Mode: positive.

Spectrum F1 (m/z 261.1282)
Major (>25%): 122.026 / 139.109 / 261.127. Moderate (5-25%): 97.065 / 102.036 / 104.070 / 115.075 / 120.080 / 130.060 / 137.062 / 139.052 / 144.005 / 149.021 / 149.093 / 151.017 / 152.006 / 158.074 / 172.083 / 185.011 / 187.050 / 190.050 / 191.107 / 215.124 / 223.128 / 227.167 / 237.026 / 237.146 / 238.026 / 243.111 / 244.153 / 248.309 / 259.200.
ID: Small ions: 115.075 C6H11O2+, 104.070 C4H10NO2+, 97.065 C6H9O+. Formula: undetermined. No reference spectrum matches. tR 154 s.

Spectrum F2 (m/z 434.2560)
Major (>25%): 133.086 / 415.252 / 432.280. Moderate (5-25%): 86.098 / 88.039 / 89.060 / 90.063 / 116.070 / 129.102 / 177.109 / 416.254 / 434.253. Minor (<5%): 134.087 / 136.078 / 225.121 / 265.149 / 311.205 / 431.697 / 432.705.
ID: Small ions: 116.070 C5H10NO2+, 89.060 C4H9O2+, 88.039 C3H6NO2+. Possible markers: 89.060 (polyethylene glycol unit). Formula: undetermined. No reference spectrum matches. tR 154 s.

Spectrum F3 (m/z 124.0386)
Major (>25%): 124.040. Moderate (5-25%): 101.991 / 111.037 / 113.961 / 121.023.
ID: Ion formula probably C6H6NO2+. This scan alone may not settle the call. tR 157 s.

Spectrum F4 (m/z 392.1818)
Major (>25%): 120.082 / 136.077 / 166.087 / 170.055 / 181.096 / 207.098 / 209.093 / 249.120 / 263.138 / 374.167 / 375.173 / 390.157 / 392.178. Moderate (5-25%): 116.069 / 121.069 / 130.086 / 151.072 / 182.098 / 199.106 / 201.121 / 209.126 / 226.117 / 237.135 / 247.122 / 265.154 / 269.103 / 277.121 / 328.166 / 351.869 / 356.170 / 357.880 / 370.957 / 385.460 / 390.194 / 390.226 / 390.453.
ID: Precursor loses CH2O2 + H2O to 328.166, C5H7NO3 to 263.138. Small ions: 170.055 C6H8N3O3+, 130.086 C6H12NO2+. Formula: undetermined. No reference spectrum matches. tR 160 s.

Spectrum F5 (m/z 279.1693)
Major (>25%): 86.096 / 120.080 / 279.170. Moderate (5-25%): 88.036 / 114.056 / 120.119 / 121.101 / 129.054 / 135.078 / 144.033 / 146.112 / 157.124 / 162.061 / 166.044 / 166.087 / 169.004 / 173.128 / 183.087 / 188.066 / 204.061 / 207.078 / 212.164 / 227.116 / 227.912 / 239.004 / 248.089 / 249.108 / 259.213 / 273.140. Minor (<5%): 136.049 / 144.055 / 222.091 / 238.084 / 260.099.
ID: Likely formula C15H22N2O3 ([M+H]+, ion C15H23N2O3+). Class: Carboxylic acids and derivatives. tR 161 s.
Fragment ions: 279.170 = precursor; 227.116 = C14H15N2O+ (loss of CH8O2); 212.164 = C12H22NO2+ (loss of C3HNO); 173.128 = C8H17N2O2+; 166.087 = C9H12NO2+; 129.054 = C6H9O3+; 121.101 = C9H13+; 120.080 = C8H10N+; 114.056 = C5H8NO2+; 86.096 = C5H12N+
Possible structures for C15H22N2O3 [M+H]+ (probability): H-Leu-Phe-OH, CC(C)CC(N)C(=O)NC(Cc1ccccc1)C(=O)O (0.22); 2-(2-aminohexanoylamino)-3-phenylpropanoic acid, CCCCC(N)C(=O)NC(Cc1ccccc1)C(=O)O (0.04); other (0.74)

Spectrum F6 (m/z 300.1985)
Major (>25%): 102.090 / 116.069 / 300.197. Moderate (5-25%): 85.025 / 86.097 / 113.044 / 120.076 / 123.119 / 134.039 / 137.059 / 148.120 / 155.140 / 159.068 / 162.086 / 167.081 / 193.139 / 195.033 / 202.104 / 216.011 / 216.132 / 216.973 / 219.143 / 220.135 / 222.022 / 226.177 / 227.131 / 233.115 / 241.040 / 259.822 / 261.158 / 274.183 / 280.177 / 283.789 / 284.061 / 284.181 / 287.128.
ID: Small ions: 86.097 C5H12N+. Possible markers: 86.097 (leucine or isoleucine immonium). Formula: undetermined. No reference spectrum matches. tR 156 s.

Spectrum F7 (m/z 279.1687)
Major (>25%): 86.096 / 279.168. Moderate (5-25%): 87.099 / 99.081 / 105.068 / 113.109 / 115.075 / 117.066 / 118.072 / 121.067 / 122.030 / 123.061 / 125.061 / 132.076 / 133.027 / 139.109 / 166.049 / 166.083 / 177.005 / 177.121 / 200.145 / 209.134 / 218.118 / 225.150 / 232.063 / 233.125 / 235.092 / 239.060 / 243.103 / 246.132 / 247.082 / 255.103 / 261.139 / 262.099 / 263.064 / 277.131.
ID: The ion is C15H23N2O3+. This scan alone may not settle the call. tR 154 s.

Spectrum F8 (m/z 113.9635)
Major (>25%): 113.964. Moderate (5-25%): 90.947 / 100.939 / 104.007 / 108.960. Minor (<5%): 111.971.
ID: Likely inorganic or metal-containing ion. tR 155 s.

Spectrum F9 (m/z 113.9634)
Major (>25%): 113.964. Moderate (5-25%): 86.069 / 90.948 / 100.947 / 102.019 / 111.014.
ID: Reads as iron adduct ion (FeC2H4NO+). This scan alone may not settle the call. tR 150 s.

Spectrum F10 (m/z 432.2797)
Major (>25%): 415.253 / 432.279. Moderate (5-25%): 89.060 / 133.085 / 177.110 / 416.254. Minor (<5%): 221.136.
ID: Likely Nonaethylene glycol, OCCOCCOCCOCCOCCOCCOCCOCCOCCO (C18H38O10, [M+NH4]+). Class: Organooxygen compounds. tR 154 s.
Fragment ions: 432.279 = precursor; 415.253 = C18H39O10+ (loss of NH3); 133.085 = C6H13O3+ from *CCOCCOCCO; 89.060 = C4H9O2+ from *CCOCCO
Possible structures for C18H38O10 [M+NH4]+ (probability): Nonaethylene glycol, OCCOCCOCCOCCOCCOCCOCCOCCOCCO (0.87); other (0.13)

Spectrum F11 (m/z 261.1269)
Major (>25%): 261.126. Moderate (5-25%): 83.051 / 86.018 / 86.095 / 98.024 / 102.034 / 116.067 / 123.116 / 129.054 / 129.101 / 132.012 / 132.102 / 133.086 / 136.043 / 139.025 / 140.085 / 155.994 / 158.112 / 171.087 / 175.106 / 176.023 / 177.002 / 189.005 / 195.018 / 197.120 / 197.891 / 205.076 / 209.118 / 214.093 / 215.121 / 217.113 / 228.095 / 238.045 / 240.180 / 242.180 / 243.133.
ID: Ion formula probably C11H21N2O3S+. This scan alone may not settle the call. tR 159 s.

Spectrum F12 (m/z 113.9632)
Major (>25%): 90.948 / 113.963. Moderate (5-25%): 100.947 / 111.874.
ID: Reads as iron adduct ion (FeC2H4NO+). This scan alone may not settle the call. tR 159 s.

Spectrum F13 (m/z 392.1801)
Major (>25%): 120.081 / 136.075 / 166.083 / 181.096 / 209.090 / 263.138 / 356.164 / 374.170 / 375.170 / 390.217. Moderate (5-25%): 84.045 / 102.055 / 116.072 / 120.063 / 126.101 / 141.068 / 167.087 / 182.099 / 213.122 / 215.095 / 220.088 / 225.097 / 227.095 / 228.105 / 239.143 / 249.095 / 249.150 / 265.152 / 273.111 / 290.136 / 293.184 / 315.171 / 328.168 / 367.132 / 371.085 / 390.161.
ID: Ion formula probably C19H26N3O6+. This scan alone may not settle the call. tR 161 s.

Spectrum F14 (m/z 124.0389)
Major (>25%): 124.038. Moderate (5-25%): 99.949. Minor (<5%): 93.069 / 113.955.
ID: Ion formula probably C6H6NO2+. tR 152 s.

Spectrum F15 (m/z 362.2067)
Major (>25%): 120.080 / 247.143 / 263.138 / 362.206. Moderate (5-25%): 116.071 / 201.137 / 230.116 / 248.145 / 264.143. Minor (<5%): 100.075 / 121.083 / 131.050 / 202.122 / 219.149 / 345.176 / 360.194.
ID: Tentatively Val-Phe-Pro, CC(C)C(N)C(=O)NC(Cc1ccccc1)C(=O)N1CCCC1C(=O)O or a related isomer (C19H27N3O4, [M+H]+). Class: Carboxylic acids and derivatives. tR 158 s.
Fragment ions: 362.206 = precursor; 263.138 = C14H19N2O3+ (loss of C5H9NO); 247.143 = C14H19N2O2+; 230.116 = C14H16NO2+; 219.149 = C13H19N2O+; 202.122 = C13H16NO+; 201.137 = C13H17N2+; 131.050 = C9H7O+; 120.080 = C8H10N+; 116.071 = C5H10NO2+; 100.075 = C5H10NO+

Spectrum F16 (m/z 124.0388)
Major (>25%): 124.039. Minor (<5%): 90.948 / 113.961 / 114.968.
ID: Ion formula probably C6H6NO2+. tR 159 s.

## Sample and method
Sample origin: Mus musculus
MS platform: maXis
Treatment: high-fat diet
Material: feces
Method: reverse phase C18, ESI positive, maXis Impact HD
Genotype: wild type
Health: obese only
Strain: C57Bl/6
Extract: ethanol-water (9:1)
Antibiotics: none
Time: 6 months
Data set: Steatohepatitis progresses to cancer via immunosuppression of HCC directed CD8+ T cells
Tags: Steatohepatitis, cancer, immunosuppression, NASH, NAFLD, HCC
